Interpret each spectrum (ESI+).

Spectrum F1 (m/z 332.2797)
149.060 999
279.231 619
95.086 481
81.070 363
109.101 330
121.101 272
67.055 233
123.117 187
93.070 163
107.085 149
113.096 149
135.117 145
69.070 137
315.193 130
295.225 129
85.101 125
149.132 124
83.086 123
Ion C18H38NO4+, likely [M+NH4]+ of C18H34O4; structure open. Eluted at 244 s.
Peaks: m/z 279.231 C18H31O2+ (loss of 2 H2O + NH3); m/z 149.132 C11H17+ (loss of C7H21NO4); m/z 135.117 C10H15+ (loss of C8H23NO4); m/z 123.117 C9H15+; m/z 113.096 C7H13O+; m/z 109.101 C8H13+; m/z 107.085 C8H11+; m/z 95.086 C7H11+; m/z 93.070 C7H9+; m/z 85.101 C6H13+; m/z 83.086 C6H11+; m/z 81.070 C6H9+; m/z 69.070 C5H9+; m/z 67.055 C5H7+

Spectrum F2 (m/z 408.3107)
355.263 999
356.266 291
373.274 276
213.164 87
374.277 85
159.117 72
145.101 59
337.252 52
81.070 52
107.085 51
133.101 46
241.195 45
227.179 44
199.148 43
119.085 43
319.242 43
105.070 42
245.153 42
[M+NH4]+ of C24H38O4; a weak lead is 7alpha-hydroxy-3-oxo-5beta-cholan-24-oate, CC(CCC(=O)O)C1CCC2C3C(O)CC4CC(=O)CCC4(C)C3CCC12C or something close to it. Class: Steroids and steroid derivatives. Eluted at 246 s.
Chance of each structure for C24H38O4 [M+NH4]+: Apocholic acid, CC(CCC(=O)O)C1CCC2=C3CCC4CC(O)CCC4(C)C3CC(O)C21C: 0.30; 7alpha-hydroxy-3-oxo-5beta-cholan-24-oate, CC(CCC(=O)O)C1CCC2C3C(O)CC4CC(=O)CCC4(C)C3CCC12C: 0.12; not listed: 0.58
Peaks: m/z 373.274 C24H37O3+ (loss of H2O + NH3); m/z 355.263 C24H35O2+ (loss of 2 H2O + NH3); m/z 337.252 C24H33O+ (loss of H9NO3); m/z 319.242 C24H31+ (loss of H11NO4); m/z 213.164 C16H21+ (loss of C8H21NO4); m/z 199.148 C15H19+; m/z 159.117 C12H15+; m/z 145.101 C11H13+; m/z 133.101 C10H13+; m/z 119.085 C9H11+; m/z 107.085 C8H11+; m/z 105.070 C8H9+; m/z 81.070 C6H9+

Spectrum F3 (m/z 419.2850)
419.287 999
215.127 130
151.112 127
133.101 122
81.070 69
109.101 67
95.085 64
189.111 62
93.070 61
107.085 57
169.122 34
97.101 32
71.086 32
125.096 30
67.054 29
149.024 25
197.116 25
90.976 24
Tentative composition C22H40N2NaO4+. Another ion of the same compound would help confirm this. Eluted at 247 s.
Peaks: m/z 419.287 precursor; m/z 215.127 C11H19O4+; m/z 189.111 C9H17O4+; m/z 169.122 C10H17O2+; m/z 151.112 C10H15O+; m/z 149.024 C8H5O3+; m/z 133.101 C10H13+; m/z 125.096 C8H13O+; m/z 109.101 C8H13+; m/z 107.085 C8H11+; m/z 97.101 C7H13+; m/z 95.085 C7H11+; m/z 93.070 C7H9+; m/z 81.070 C6H9+; m/z 71.086 C5H11+; m/z 67.054 C5H7+

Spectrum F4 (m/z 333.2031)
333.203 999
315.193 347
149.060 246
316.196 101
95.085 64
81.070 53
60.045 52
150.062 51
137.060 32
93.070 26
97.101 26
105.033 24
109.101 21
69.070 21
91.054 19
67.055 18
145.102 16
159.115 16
Tentative composition C20H29O4+. Another ion of the same compound would help confirm this. Eluted at 249 s.
Peaks: m/z 333.203 precursor; m/z 315.193 C20H27O3+ (loss of H2O); m/z 149.060 C9H9O2+ (loss of C11H20O2); m/z 145.102 C11H13+ (loss of C9H16O4); m/z 137.060 C8H9O2+ (loss of C12H20O2); m/z 109.101 C8H13+; m/z 105.033 C7H5O+; m/z 97.101 C7H13+; m/z 95.085 C7H11+; m/z 93.070 C7H9+; m/z 91.054 C7H7+; m/z 81.070 C6H9+; m/z 69.070 C5H9+; m/z 67.055 C5H7+

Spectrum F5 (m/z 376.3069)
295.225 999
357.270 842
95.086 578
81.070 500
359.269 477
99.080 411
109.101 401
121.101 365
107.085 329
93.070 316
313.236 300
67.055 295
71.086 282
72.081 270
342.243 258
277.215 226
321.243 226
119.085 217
The ion is C20H42NO5+. Class: Fatty Acyls. This scan alone may not settle the call. Eluted at 251 s.
Peaks: m/z 313.236 C18H33O4+ (loss of C2H9NO); m/z 295.225 C18H31O3+ (loss of C2H11NO2); m/z 277.215 C18H29O2+ (loss of C2H13NO3); m/z 119.085 C9H11+; m/z 109.101 C8H13+; m/z 107.085 C8H11+; m/z 99.080 C6H11O+; m/z 95.086 C7H11+; m/z 93.070 C7H9+; m/z 81.070 C6H9+; m/z 71.086 C5H11+; m/z 67.055 C5H7+

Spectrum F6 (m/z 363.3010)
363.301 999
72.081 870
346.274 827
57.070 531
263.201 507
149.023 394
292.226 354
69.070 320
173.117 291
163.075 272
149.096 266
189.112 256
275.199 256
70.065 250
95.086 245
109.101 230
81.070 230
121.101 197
Tentative composition C22H39N2O2+. Eluted at 252 s.
Peaks: m/z 363.301 precursor; m/z 346.274 C22H36NO2+ (loss of NH3); m/z 292.226 C18H30NO2+ (loss of C4H9N); m/z 275.199 C18H27O2+ (loss of C4H12N2); m/z 263.201 C17H27O2+ (loss of C5H12N2); m/z 163.075 C10H11O2+; m/z 149.096 C10H13O+; m/z 109.101 C8H13+; m/z 95.086 C7H11+; m/z 81.070 C6H9+; m/z 72.081 C4H10N+; m/z 70.065 C4H8N+; m/z 69.070 C5H9+; m/z 57.070 C4H9+

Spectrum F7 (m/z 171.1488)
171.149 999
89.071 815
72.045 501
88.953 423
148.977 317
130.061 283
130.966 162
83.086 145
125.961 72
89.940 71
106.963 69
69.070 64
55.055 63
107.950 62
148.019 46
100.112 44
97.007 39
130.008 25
Ion C9H19N2O+, likely [M+H]+ of C9H18N2O; structure open. Eluted at 252 s.
Chance of each structure for C9H18N2O [M+H]+: 3-Cyclohexyl-1,1-dimethylurea, CN(C)C(=O)NC1CCCCC1: 0.32; 1-Cyclohexyl-3-ethylurea, CCNC(=O)NC1CCCCC1: 0.04; not listed: 0.64
Peaks: m/z 171.149 precursor; m/z 100.112 C6H14N+ (loss of C3H5NO); m/z 89.071 C3H9N2O+ (loss of C6H10); m/z 83.086 C6H11+ (loss of C3H8N2O); m/z 72.045 C3H6NO+ (loss of C6H13N); m/z 69.070 C5H9+ (loss of C4H10N2O); m/z 55.055 C4H7+ (loss of C5H12N2O)

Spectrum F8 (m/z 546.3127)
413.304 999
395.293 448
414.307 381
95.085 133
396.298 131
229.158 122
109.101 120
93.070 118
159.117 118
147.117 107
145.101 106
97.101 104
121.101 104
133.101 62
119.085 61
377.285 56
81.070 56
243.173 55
Tentative composition C27H48NO8S+. Eluted at 253 s.

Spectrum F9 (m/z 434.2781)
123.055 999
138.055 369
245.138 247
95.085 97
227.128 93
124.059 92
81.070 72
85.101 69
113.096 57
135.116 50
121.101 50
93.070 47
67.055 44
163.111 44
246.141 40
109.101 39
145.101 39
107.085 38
Tentative composition C21H40NO8+. This scan alone may not settle the call. Eluted at 254 s.

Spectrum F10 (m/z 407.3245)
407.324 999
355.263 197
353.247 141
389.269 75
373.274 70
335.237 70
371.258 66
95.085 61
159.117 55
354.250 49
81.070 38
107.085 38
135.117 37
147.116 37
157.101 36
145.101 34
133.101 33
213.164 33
Small ions: 159.117 C12H15+, 157.101 C12H13+, 133.101 C10H13+, 107.085 C8H11+, 95.085 C7H11+, 81.070 C6H9+. Eluted at 254 s.

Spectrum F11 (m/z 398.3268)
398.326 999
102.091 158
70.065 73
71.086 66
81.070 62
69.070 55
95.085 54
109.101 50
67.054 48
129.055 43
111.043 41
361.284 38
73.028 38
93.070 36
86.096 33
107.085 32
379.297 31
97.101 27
The ion is C23H44NO4+. This scan alone may not settle the call. Eluted at 255 s.
Peaks: m/z 398.326 precursor; m/z 129.055 C6H9O3+; m/z 111.043 C6H7O2+; m/z 109.101 C8H13+; m/z 107.085 C8H11+; m/z 102.091 C5H12NO+; m/z 97.101 C7H13+; m/z 95.085 C7H11+; m/z 93.070 C7H9+; m/z 86.096 C5H12N+; m/z 81.070 C6H9+; m/z 73.028 C3H5O2+; m/z 71.086 C5H11+; m/z 70.065 C4H8N+; m/z 69.070 C5H9+; m/z 67.054 C5H7+

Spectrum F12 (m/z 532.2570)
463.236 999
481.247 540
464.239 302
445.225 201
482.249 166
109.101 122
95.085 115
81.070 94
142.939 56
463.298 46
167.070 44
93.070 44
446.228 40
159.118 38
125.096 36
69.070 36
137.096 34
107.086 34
Ranked ion formulas (unconfirmed): C25H42NO9S+ 0.56; C28H38NO9+ 0.15. Assuming C25H42NO9S+: peaks explained: 167.070 C9H11O3+, 109.101 C8H13+, 95.085 C7H11+, 93.070 C7H9+, 81.070 C6H9+. Eluted at 257 s.

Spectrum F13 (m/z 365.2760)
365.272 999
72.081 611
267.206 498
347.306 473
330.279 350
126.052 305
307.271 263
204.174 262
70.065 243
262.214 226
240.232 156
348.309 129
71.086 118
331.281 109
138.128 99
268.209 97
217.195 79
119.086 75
Small ions: 138.128 C9H16N+, 119.086 C9H11+, 72.081 C4H10N+, 71.086 C5H11+, 70.065 C4H8N+. Eluted at 257 s.

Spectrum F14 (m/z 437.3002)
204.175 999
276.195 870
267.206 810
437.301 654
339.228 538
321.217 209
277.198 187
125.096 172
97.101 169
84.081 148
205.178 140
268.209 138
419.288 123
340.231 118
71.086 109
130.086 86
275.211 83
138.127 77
Tentative composition C24H41N2O5+. Eluted at 257 s.
Peaks: m/z 437.301 precursor; m/z 419.288 C24H39N2O4+ (loss of H2O); m/z 339.228 C18H31N2O4+ (loss of C6H10O); m/z 321.217 C18H29N2O3+ (loss of C6H12O2); m/z 276.195 C17H26NO2+ (loss of C7H15NO3); m/z 275.211 C17H27N2O+ (loss of C7H14O4); m/z 267.206 C15H27N2O2+ (loss of C9H14O3); m/z 204.175 C14H22N+; m/z 138.127 C9H16N+; m/z 130.086 C6H12NO2+; m/z 125.096 C8H13O+; m/z 97.101 C7H13+; m/z 84.081 C5H10N+; m/z 71.086 C5H11+

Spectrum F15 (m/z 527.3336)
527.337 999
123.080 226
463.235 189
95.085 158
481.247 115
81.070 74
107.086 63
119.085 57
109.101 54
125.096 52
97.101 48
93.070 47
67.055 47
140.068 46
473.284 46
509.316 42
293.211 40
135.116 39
Tentative composition C30H48NaO6+. Another ion of the same compound would help confirm this. Eluted at 258 s.
Peaks: m/z 527.337 precursor; m/z 473.284 C26H42NaO6+ (loss of C4H6); m/z 135.116 C10H15+; m/z 125.096 C8H13O+; m/z 123.080 C8H11O+; m/z 119.085 C9H11+; m/z 109.101 C8H13+; m/z 107.086 C8H11+; m/z 97.101 C7H13+; m/z 95.085 C7H11+; m/z 93.070 C7H9+; m/z 81.070 C6H9+; m/z 67.055 C5H7+

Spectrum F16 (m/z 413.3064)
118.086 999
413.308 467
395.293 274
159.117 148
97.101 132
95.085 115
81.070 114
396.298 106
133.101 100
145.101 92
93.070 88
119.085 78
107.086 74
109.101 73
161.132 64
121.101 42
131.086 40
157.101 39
The ion is C27H41O3+. Eluted at 258 s.

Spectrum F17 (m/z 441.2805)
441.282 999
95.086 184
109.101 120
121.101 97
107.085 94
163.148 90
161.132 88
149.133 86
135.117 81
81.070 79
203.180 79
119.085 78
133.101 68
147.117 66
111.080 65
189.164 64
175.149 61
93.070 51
Tentative composition C24H41O7+. Another ion of the same compound would help confirm this. Eluted at 259 s.
Peaks: m/z 441.282 precursor; m/z 203.180 C15H23+; m/z 189.164 C14H21+; m/z 175.149 C13H19+; m/z 163.148 C12H19+; m/z 161.132 C12H17+; m/z 149.133 C11H17+; m/z 147.117 C11H15+; m/z 135.117 C10H15+; m/z 133.101 C10H13+; m/z 119.085 C9H11+; m/z 111.080 C7H11O+; m/z 109.101 C8H13+; m/z 107.085 C8H11+; m/z 95.086 C7H11+; m/z 93.070 C7H9+; m/z 81.070 C6H9+

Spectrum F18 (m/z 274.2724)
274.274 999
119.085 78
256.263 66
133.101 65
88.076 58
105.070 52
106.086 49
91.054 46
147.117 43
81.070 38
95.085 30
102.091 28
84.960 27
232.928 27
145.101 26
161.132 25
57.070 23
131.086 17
Tentative composition C16H36NO2+. Eluted at 261 s.

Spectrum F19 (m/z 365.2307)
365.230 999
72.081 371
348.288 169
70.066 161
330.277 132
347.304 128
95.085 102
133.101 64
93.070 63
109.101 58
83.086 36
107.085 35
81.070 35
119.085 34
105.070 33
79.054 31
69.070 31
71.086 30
Small ions: 133.101 C10H13+, 119.085 C9H11+, 109.101 C8H13+, 105.070 C8H9+, 95.085 C7H11+, 93.070 C7H9+, 83.086 C6H11+, 81.070 C6H9+, 79.054 C6H7+, 72.081 C4H10N+, 71.086 C5H11+, 70.066 C4H8N+, 69.070 C5H9+. Eluted at 261 s.

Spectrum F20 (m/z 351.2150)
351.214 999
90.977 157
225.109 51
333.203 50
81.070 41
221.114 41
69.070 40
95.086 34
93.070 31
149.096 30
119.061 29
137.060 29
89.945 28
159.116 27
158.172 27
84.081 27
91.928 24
Precursor loses H2O to 333.203. Small ions: 95.086 C7H11+, 93.070 C7H9+, 84.081 C5H10N+, 81.070 C6H9+, 69.070 C5H9+. Eluted at 262 s.

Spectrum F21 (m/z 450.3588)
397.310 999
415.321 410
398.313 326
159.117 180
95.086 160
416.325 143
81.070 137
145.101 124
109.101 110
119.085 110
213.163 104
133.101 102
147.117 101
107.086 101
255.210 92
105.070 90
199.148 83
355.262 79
Ion C27H48NO4+, likely [M+NH4]+ of C27H44O4; structure open. Class: Steroids and steroid derivatives. Eluted at 263 s.
Chance of each structure for C27H44O4 [M+NH4]+: 3beta,7alpha-Dihydroxy-5-cholestenoate, CC(CCCC(C)C1CCC2C3C(O)C=C4CC(O)CCC4(C)C3CCC12C)C(=O)O: 0.17; CC(CCCC(C)C1CCC2C3=CCC4CC(O)CCC4(C)C3CC(O)C21C)C(=O)O (in silico): 0.03; not listed: 0.80
Peaks: m/z 415.321 C27H43O3+ (loss of H2O + NH3); m/z 397.310 C27H41O2+ (loss of 2 H2O + NH3); m/z 355.262 C24H35O2+ (loss of C3H13NO2); m/z 213.163 C16H21+; m/z 199.148 C15H19+; m/z 159.117 C12H15+; m/z 147.117 C11H15+; m/z 145.101 C11H13+; m/z 133.101 C10H13+; m/z 119.085 C9H11+; m/z 109.101 C8H13+; m/z 107.086 C8H11+; m/z 105.070 C8H9+; m/z 95.086 C7H11+; m/z 81.070 C6H9+

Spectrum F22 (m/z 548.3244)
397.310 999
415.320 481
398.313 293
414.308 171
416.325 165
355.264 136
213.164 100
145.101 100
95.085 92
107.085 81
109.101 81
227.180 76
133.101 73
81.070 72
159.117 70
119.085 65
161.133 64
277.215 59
Ion C27H50NO8S+, likely [M+NH4]+ of C27H46O8S; structure open. Class: Steroids and steroid derivatives. Eluted at 264 s.
Chance of each structure for C27H46O8S [M+NH4]+: CC(CCCC(C)C1CCC2C3C(O)CC4CC(OS(=O)(=O)O)CCC4(C)C3CC(O)C12C)C(=O)O (in silico): 0.10; not listed: 0.90
Peaks: m/z 415.320 C24H47O3S+ (loss of C3H3NO5); m/z 397.310 C24H45O2S+ (loss of C3H5NO6); m/z 277.215 C18H29O2+; m/z 227.180 C17H23+; m/z 213.164 C16H21+; m/z 161.133 C12H17+; m/z 159.117 C12H15+; m/z 145.101 C11H13+; m/z 133.101 C10H13+; m/z 119.085 C9H11+; m/z 109.101 C8H13+; m/z 107.085 C8H11+; m/z 95.085 C7H11+; m/z 81.070 C6H9+

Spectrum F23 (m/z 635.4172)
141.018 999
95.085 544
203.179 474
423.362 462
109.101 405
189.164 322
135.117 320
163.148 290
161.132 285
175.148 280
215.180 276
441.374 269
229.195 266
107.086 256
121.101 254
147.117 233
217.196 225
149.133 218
Ion C36H59O9+, likely [M+H]+ of C36H58O9; structure open. Eluted at 264 s.
Chance of each structure for C36H58O9 [M+H]+: soyasapogenol B 3-O-beta-glucuronide, CC1(C)CC(O)C2(C)CCC3(C)C(=CCC4C5(C)CCC(OC6OC(C(=O)O)C(O)C(O)C6O)C(C)(CO)C5CCC43C)C2C1: 0.17; not listed: 0.83
Peaks: m/z 441.374 C30H49O2+ (loss of C6H10O7); m/z 423.362 C30H47O+; m/z 229.195 C17H25+; m/z 217.196 C16H25+; m/z 215.180 C16H23+; m/z 203.179 C15H23+; m/z 189.164 C14H21+; m/z 175.148 C13H19+; m/z 163.148 C12H19+; m/z 161.132 C12H17+; m/z 149.133 C11H17+; m/z 147.117 C11H15+; m/z 141.018 C6H5O4+; m/z 135.117 C10H15+; m/z 109.101 C8H13+; m/z 107.086 C8H11+; m/z 95.085 C7H11+

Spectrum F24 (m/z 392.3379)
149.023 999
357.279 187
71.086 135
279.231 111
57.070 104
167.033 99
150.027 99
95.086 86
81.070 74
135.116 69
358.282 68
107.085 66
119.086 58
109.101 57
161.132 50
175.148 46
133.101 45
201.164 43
Small ions: 119.086 C9H11+, 109.101 C8H13+, 95.086 C7H11+, 81.070 C6H9+, 71.086 C5H11+, 57.070 C4H9+. Eluted at 265 s.

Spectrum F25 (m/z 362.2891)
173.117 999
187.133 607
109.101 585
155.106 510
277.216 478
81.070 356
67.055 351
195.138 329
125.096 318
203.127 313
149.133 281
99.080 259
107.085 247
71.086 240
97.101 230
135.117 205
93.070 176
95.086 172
Probably FA 19:1;O3, C19H36O5, as [M+NH4]+. Eluted at 267 s.
Peaks: m/z 277.216 C18H29O2+ (loss of CH11NO3); m/z 203.127 C10H19O4+ (loss of C9H21NO); m/z 195.138 C12H19O2+ (loss of C7H21NO3); m/z 187.133 C10H19O3+ (loss of C9H21NO2); m/z 173.117 C9H17O3+ (loss of C10H23NO2); m/z 155.106 C9H15O2+; m/z 149.133 C11H17+; m/z 135.117 C10H15+; m/z 125.096 C8H13O+; m/z 109.101 C8H13+; m/z 107.085 C8H11+; m/z 99.080 C6H11O+; m/z 97.101 C7H13+; m/z 95.086 C7H11+; m/z 93.070 C7H9+; m/z 81.070 C6H9+; m/z 71.086 C5H11+; m/z 67.055 C5H7+

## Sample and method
Sample origin: Mus musculus
Mass spectrometer: Q Exactive
Sample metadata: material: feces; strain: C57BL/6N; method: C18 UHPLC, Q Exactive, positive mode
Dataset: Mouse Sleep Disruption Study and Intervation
